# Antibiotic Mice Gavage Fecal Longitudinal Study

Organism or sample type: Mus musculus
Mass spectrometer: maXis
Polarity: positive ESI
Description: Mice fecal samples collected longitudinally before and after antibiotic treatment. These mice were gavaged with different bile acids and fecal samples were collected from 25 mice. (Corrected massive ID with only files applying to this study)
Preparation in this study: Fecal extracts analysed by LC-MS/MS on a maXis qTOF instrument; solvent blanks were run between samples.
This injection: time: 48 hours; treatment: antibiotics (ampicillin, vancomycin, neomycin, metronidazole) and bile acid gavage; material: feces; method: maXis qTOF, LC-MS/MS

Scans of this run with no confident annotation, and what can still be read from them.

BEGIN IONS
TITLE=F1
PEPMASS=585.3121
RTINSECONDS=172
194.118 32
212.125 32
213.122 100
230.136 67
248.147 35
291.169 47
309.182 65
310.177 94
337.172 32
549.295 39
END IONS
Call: Likely formula C27H44N4O10 ([M+H]+, ion C27H45N4O10+). Estimated probability 0.82.
Ranked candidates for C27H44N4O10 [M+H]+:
CC(C)CC(NCC(=O)C(O)C(O)C(O)CO)C(=O)N1CCCC1C(=O)N1CCCC1C(=O)N1CCCC1C(=O)O (in silico) (11%)
CCC(C)C(NCC(=O)C(O)C(O)C(O)CO)C(=O)N1CCCC1C(=O)N1CCCC1C(=O)N1CCCC1C(=O)O (in silico) (3%)
something else (86%)
Peaks:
549.295 C27H41N4O8+ loss of 2 H2O
337.172 C12H25N4O7+
309.182 C16H25N2O4+
291.169 C16H23N2O3+
213.122 C10H17N2O3+
212.125 C9H16N4O2+•
194.118 C11H16NO2+

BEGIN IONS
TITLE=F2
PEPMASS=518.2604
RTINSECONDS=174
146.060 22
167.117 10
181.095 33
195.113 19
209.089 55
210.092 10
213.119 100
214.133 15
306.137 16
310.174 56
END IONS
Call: Unknown.

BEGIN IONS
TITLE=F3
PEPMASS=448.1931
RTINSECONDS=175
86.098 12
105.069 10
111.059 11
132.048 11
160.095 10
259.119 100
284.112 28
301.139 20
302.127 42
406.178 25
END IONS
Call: [M+H]+ of C19H25N7O6; best candidate, uncertain: NC1=NC2NCC(CNc3ccc(C(=O)NC(CCC(=O)O)C(=O)O)cc3)NC2C(=O)N1. Class: Carboxylic acids and derivatives. A better scan would help confirm this. Estimated probability 0.55.
Ranked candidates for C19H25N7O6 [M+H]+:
NC1=NC2NCC(CNc3ccc(C(=O)NC(CCC(=O)O)C(=O)O)cc3)NC2C(=O)N1 (55%)
something else (45%)
Peaks:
259.119 C13H15N4O2+

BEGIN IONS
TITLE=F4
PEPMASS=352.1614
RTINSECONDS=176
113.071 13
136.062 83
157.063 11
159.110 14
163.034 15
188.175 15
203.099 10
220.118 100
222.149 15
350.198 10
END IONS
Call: Tentatively N-2-Hydroxycyclopentyladenosine, OCC1OC(n2cnc3c(NC4CCCC4O)ncnc32)C(O)C1O or a related isomer (C15H21N5O5, [M+H]+). Class: Purine nucleosides. Estimated probability 0.64.
Ranked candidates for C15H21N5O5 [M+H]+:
N-2-Hydroxycyclopentyladenosine, OCC1OC(n2cnc3c(NC4CCCC4O)ncnc32)C(O)C1O (34%)
OCC1OC(n2cnc3c(NC4CCC(O)C4)ncnc32)C(O)C1O (4%)
something else (62%)
Peaks:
222.149 C13H20NO2+
163.034 C4H7N2O5+
157.063 C9H7N3+•
136.062 C5H6N5+
113.071 C5H9N2O+

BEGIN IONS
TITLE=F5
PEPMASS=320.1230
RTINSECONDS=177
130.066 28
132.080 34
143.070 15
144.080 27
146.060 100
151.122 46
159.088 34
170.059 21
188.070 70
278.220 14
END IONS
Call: Tentatively O=C(CCC(=O)NC(Cc1c[nH]c2ccccc12)C(=O)O)NO or a related isomer (C15H17N3O5, [M+H]+). Class: Carboxylic acids and derivatives. Estimated probability 0.51.
Peaks:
188.070 C11H10NO2+
170.059 C11H8NO+
146.060 C9H8NO+
144.080 C10H10N+
143.070 C7H11O3+
132.080 C9H10N+
130.066 C9H8N+

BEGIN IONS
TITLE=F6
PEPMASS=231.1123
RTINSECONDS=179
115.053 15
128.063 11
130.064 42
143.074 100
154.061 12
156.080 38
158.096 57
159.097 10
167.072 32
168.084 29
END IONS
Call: The ion is C13H15N2O2+. A better scan would help confirm this.

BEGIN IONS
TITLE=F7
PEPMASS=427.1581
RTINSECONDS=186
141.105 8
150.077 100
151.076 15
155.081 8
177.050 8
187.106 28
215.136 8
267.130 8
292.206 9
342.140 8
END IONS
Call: Low-mass fragments fit 151.076 C9H11O2+.

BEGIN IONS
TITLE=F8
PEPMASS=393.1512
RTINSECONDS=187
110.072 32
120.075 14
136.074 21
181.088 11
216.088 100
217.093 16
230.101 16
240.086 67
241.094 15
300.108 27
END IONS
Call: Best ion formula, uncertain: C16H21N6O6+. A better scan would help confirm this. Estimated probability 0.70.
Ranked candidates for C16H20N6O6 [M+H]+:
COC(=O)NC(C(=O)OC)C(O)Cc1c(C)nc2n(C)c3nc[nH]c3c(=O)n12 (25%)
something else (75%)
Peaks:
300.108 C14H14N5O3+ loss of C2H7NO3
241.094 C9H13N4O4+
240.086 C11H14NO5+
230.101 C10H16NO5+
216.088 C10H10N5O+
181.088 C13H11N+•
136.074 C6H8N4+•
110.072 C5H8N3+

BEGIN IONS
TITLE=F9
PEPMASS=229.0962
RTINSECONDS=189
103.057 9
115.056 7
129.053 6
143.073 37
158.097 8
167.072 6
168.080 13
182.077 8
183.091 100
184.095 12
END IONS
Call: Likely formula C13H12N2O2 ([M+H]+, ion C13H13N2O2+). Estimated probability 0.88.
Peaks:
183.091 C12H11N2+ loss of CH2O2
168.080 C12H10N+ loss of CH3NO2
143.073 C10H9N+•

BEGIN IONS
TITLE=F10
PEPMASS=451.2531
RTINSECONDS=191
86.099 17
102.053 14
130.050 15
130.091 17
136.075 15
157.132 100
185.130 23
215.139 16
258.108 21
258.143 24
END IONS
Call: Low-mass fragments fit 130.050 C5H8NO3+.

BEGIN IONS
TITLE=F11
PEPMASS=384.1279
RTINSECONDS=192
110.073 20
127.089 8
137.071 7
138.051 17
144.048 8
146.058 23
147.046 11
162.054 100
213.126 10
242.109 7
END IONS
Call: Best ion formula, uncertain: C17H22NO9+. A better scan would help confirm this. Estimated probability 0.71.
Peaks:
213.126 C15H17O+
162.054 C9H8NO2+

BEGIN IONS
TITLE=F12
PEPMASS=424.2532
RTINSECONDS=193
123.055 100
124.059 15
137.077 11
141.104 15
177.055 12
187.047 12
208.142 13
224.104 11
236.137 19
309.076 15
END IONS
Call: No confident match or formula.

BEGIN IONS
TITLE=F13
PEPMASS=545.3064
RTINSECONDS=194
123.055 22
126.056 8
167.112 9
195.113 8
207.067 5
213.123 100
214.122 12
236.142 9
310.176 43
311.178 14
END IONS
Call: Likely formula C27H40N6O6 ([M+H]+, ion C27H41N6O6+). Estimated probability 0.75.
Peaks:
310.176 C15H24N3O4+
236.142 C17H18N+
214.122 C14H16NO+
213.123 C10H17N2O3+
207.067 C12H7N4+
195.113 C10H15N2O2+
126.056 C6H8NO2+
123.055 C6H7N2O+

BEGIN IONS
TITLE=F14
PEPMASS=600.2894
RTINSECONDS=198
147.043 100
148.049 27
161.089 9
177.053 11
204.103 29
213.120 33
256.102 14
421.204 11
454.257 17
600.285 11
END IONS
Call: Best ion formula, uncertain: C31H42N3O9+. Estimated probability 0.80.
Peaks:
600.285 C31H42N3O9+ precursor
454.257 C27H36NO5+
256.102 C8H18NO8+
204.103 C12H14NO2+
177.053 C8H7N3O2+•
147.043 C9H7O2+

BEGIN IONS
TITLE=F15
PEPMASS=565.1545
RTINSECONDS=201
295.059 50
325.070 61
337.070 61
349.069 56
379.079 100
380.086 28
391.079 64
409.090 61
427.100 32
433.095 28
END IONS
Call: The ion is C26H29O14+.
